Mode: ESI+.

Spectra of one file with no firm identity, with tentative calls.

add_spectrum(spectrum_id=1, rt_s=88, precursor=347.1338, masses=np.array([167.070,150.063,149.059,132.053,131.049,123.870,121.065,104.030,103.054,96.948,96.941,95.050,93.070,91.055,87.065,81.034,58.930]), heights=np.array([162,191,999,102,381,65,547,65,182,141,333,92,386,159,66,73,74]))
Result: Ion C15H23O9+, likely [M+H]+ of C15H22O9; structure open. Class: Prenol lipids.
Peaks:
  m/z 167.070 C9H11O3+
  m/z 149.059 C9H9O2+
  m/z 131.049 C9H7O+
  m/z 121.065 C8H9O+
  m/z 103.054 C8H7+
  m/z 95.050 C6H7O+
  m/z 93.070 C7H9+
  m/z 91.055 C7H7+
  m/z 81.034 C5H5O+
Ranked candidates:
  aucubin, OCC1=CC(O)C2C=COC(OC3OC(CO)C(O)C(O)C3O)C12 as [M+H]+: 23%
  Harpagide, CC1(O)CC(O)C2(O)C=COC(OC3OC(CO)C(O)C(O)C3O)C12 as [M+H-H2O]+: 15%
  OCC1=CC(O)C2C=COC(OC3C(O)OC(CO)C(O)C3O)C12 as [M+H]+: 5%
  CC12OC1CC1(O)C=COC(OC3OC(CO)C(O)C(O)C3O)C12 as [M+H]+: 3%
  other: 54%

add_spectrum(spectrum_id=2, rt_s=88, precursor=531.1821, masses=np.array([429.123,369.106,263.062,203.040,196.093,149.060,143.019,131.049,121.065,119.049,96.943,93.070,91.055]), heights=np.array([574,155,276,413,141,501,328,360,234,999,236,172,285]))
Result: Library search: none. Formula: undetermined. Small ions: 121.065 C8H9O+, 93.070 C7H9+.

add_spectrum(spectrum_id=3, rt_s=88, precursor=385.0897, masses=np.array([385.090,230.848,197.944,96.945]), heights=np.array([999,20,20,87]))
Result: Ion formula C15H22KO9+; adduct and structure open. Another ion of the same compound would help confirm this.
